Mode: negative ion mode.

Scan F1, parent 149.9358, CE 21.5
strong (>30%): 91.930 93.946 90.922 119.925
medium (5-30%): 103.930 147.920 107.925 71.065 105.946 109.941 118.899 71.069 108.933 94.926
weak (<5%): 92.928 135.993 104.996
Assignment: Reads as inorganic or metal-containing ion. (p = 0.80). Eluted at 1359 s.

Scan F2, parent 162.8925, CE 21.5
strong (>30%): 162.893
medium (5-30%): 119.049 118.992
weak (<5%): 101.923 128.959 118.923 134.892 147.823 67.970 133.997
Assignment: Reads as inorganic or metal-containing ion. This scan alone may not settle the call. (p = 0.78) The spectrum may be mixed. Eluted at 1360 s.

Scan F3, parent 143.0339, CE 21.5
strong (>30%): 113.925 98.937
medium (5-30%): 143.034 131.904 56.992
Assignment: Reads as inorganic or metal-containing ion. This scan alone may not settle the call. (p = 0.78) The spectrum may be mixed. Eluted at 1360 s.

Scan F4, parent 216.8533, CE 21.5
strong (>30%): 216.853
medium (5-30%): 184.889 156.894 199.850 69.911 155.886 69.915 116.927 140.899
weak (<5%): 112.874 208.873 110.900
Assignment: Reads as inorganic or metal-containing ion. (p = 0.80). Eluted at 1358 s.

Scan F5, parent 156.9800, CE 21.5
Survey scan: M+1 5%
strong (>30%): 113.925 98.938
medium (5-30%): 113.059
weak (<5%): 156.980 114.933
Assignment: Reads as inorganic or metal-containing ion. (p = 0.80). Eluted at 1359 s.

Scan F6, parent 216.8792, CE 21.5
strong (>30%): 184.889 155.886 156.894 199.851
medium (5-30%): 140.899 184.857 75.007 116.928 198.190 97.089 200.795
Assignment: Reads as inorganic or metal-containing ion. (p = 0.80) The spectrum may be mixed. Eluted at 1359 s.

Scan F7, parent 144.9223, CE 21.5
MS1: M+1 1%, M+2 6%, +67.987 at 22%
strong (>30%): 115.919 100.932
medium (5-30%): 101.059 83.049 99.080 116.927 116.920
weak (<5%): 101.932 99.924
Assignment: Reads as inorganic or metal-containing ion. (p = 0.80). Eluted at 1359 s.

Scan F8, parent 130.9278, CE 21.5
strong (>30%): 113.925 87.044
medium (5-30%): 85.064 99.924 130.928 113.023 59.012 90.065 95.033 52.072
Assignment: Reads as inorganic or metal-containing ion. (p = 0.80) The spectrum may be mixed. Eluted at 1358 s.

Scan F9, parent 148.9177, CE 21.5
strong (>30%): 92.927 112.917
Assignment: Reads as inorganic or metal-containing ion. This scan alone may not settle the call. (p = 0.78) The spectrum may be mixed. Eluted at 1360 s.

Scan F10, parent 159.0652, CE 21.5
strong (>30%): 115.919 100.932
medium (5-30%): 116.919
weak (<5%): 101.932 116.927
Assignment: Reads as inorganic or metal-containing ion. (p = 0.80) The spectrum may be mixed. Eluted at 1359 s.

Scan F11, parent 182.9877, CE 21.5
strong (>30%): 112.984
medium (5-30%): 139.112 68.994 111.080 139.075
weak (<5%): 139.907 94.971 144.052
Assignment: Reads as inorganic or metal-containing ion. This scan alone may not settle the call. (p = 0.78) The spectrum may be mixed. Eluted at 1360 s.

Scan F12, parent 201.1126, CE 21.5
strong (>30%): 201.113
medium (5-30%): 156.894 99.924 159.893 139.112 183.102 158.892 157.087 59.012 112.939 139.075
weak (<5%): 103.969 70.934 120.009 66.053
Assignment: Ion C10H17O4-, likely [M-H]- of C10H18O4; structure open. The spectrum may be mixed. Eluted at 1358 s.

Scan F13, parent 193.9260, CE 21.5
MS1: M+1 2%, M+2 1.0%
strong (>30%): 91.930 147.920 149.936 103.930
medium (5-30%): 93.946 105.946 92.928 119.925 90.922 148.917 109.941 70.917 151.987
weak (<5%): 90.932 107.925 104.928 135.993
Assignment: Reads as inorganic or metal-containing ion. (p = 0.80). Eluted at 1357 s.

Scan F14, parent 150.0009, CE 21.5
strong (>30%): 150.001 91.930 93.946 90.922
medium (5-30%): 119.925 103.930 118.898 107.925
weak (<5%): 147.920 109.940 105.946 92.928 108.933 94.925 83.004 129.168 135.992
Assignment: Reads as inorganic or metal-containing ion. (p = 0.80) The spectrum may be mixed. Eluted at 1361 s.

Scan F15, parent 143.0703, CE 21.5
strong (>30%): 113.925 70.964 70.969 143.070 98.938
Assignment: Reads as inorganic or metal-containing ion. This scan alone may not settle the call. (p = 0.78) The spectrum may be mixed. Eluted at 1360 s.

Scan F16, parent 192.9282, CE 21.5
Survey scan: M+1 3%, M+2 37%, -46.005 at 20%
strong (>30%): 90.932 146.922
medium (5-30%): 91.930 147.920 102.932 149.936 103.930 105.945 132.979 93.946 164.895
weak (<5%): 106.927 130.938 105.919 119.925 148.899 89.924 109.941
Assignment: Reads as inorganic or metal-containing ion. (p = 0.80). Eluted at 1357 s.

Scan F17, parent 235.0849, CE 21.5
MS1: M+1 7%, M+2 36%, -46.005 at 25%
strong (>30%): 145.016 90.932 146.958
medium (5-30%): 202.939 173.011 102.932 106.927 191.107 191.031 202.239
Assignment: Reads as inorganic or metal-containing ion. This scan alone may not settle the call. (p = 0.78). Eluted at 1360 s.

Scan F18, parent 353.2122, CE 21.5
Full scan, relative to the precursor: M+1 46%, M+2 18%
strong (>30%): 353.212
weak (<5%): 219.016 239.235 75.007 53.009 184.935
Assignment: Tentative composition C23H29O3-. Eluted at 1358 s.

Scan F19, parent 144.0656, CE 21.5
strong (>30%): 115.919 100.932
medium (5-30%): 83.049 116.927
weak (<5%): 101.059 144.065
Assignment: Reads as inorganic or metal-containing ion. (p = 0.80). Eluted at 1358 s.

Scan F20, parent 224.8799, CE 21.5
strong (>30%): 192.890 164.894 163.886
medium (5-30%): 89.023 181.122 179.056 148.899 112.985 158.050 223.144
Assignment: Reads as inorganic or metal-containing ion. (p = 0.80) The spectrum may be mixed. Eluted at 1361 s.

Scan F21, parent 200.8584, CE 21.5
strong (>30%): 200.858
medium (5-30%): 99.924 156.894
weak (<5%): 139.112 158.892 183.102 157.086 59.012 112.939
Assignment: Reads as inorganic or metal-containing ion. (p = 0.80) The spectrum may be mixed. Eluted at 1361 s.

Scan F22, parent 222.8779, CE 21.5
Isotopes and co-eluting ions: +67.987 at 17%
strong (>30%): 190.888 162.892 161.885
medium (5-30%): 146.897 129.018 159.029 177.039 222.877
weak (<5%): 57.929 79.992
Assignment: Reads as inorganic or metal-containing ion. (p = 0.80). Eluted at 1361 s.

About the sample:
Source: Solanum lycopersicum
Mass spectrometer: Thermo Q Exactive Plus Orbitrap
Preparation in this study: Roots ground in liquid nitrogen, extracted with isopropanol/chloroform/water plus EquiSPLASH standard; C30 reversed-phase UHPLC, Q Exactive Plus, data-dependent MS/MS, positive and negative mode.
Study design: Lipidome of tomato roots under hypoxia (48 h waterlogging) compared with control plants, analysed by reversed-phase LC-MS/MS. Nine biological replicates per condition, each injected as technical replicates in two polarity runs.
Method: C30 reversed phase, negative mode
Treatment: control (no waterlogging)
Extract: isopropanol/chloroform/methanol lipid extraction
Material: roots
Strain: Moneymaker
Project: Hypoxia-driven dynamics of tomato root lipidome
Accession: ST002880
